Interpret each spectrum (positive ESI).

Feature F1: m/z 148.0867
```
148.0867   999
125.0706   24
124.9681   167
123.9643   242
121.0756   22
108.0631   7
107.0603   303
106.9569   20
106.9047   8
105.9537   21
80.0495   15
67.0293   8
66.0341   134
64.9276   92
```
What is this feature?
Composition C8H10N3+; not identified further. tR 11.8 min.

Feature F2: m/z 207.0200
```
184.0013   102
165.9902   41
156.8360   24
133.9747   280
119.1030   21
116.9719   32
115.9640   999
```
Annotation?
Likely inorganic or metal-containing ion. This scan alone may not settle the call. (p = 0.78). tR 11.3 min.

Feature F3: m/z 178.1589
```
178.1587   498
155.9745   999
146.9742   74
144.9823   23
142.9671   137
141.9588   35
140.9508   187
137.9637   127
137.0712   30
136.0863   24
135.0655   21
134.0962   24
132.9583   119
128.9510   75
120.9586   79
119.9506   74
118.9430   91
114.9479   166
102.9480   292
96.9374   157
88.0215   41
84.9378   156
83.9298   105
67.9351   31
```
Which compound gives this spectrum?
Composition C12H20N+; not identified further. This scan alone may not settle the call. Some main peaks are unassigned, so the spectrum may be mixed. tR 11.7 min.

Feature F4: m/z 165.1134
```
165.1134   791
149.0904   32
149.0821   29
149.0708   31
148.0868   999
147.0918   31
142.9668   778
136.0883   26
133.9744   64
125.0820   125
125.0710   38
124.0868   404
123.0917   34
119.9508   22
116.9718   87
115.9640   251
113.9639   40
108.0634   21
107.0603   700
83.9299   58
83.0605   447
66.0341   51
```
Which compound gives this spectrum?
Best ion formula, uncertain: C8H13N4+. (p = 0.80). tR 11.8 min.
Peaks:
  66.0341 = C4H4N+
  83.0605 = C4H7N2+
  107.0603 = C6H7N2+
  124.0868 = C6H10N3+
  125.0820 = C5H9N4+
  148.0868 = C8H10N3+
  165.1134 = C8H13N4+ precursor

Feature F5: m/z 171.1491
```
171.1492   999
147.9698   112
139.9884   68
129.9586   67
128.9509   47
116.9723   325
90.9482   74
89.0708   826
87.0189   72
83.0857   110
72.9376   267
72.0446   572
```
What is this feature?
[M+H]+ of C9H18N2O; best candidate, uncertain: 3-Cyclohexyl-1,1-dimethylurea, CN(C)C(=O)NC1CCCCC1. (p = 0.58). tR 11.7 min.
Candidates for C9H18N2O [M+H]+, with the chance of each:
  3-Cyclohexyl-1,1-dimethylurea, CN(C)C(=O)NC1CCCCC1 0.58
  other 0.42
Peaks:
  72.0446 = C3H6NO+
  83.0857 = C6H11+
  89.0708 = C3H9N2O+
  171.1492 = C9H19N2O+ precursor

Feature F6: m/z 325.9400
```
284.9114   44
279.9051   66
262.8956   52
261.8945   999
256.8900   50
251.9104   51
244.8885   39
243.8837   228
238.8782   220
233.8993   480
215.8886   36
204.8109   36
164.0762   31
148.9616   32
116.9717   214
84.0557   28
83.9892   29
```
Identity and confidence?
Likely inorganic or metal-containing ion. (p = 0.80). tR 11.7 min.

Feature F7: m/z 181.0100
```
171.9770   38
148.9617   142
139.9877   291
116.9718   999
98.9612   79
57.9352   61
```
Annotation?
Likely inorganic or metal-containing ion. (p = 0.80). tR 11.7 min.

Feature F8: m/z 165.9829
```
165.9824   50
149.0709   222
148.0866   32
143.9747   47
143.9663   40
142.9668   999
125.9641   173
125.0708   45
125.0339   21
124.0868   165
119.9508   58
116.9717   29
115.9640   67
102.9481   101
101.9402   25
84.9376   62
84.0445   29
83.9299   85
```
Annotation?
Likely inorganic or metal-containing ion. This scan alone may not settle the call. (p = 0.78). tR 11.7 min.

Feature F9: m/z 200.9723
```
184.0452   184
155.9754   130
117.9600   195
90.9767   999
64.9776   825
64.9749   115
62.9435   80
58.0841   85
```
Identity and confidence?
Likely inorganic or metal-containing ion. (p = 0.80). tR 11.8 min.

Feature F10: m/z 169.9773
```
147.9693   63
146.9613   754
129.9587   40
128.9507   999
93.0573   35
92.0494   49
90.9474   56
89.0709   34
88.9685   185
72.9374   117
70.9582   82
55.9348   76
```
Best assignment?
Likely inorganic or metal-containing ion. (p = 0.80). tR 11.8 min.

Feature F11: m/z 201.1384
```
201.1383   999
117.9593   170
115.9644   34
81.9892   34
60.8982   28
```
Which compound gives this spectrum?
Best ion formula, uncertain: C13H17N2+. This scan alone may not settle the call. tR 11.7 min.

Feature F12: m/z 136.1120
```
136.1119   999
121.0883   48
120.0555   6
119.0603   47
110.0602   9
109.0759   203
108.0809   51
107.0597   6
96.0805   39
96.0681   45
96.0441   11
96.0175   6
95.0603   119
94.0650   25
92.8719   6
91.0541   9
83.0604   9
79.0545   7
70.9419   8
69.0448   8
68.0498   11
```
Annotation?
Composition C9H14N+; not identified further. tR 11.8 min.

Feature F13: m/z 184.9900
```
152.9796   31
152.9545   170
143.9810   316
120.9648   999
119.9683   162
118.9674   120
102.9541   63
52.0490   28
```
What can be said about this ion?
Likely inorganic or metal-containing ion. (p = 0.80). tR 11.5 min.

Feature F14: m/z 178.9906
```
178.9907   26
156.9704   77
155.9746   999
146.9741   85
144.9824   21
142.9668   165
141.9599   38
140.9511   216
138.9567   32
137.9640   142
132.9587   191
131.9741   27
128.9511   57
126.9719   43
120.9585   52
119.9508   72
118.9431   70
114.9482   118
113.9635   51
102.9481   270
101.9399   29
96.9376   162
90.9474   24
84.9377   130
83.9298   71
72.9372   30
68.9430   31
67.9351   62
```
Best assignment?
Likely inorganic or metal-containing ion. (p = 0.80). tR 11.8 min.

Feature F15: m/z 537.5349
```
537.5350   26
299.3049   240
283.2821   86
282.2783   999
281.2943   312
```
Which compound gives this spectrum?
Tentatively N-[2-(hexadecanoylamino)ethyl]hexadecanamide, CCCCCCCCCCCCCCCC(=O)NCCNC(=O)CCCCCCCCCCCCCCC or a related isomer (C34H68N2O2, [M+H]+). Class: Fatty Acyls. (p = 0.68). tR 11.5 min.
Candidates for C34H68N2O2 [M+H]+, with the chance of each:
  N-[2-(hexadecanoylamino)ethyl]hexadecanamide, CCCCCCCCCCCCCCCC(=O)NCCNC(=O)CCCCCCCCCCCCCCC 0.68
  other 0.32
Peaks:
  281.2943 = C18H37N2+
  282.2783 = C18H36NO+
  299.3049 = C18H39N2O+
  537.5350 = C34H69N2O2+ precursor

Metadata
Mass spectrometer: Q Exactive
Method: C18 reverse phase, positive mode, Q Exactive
Run type: blank
Title: CMI - SEED - Cecum Metabolomics
Tags: rat, cecum, SEED, CMI
Repository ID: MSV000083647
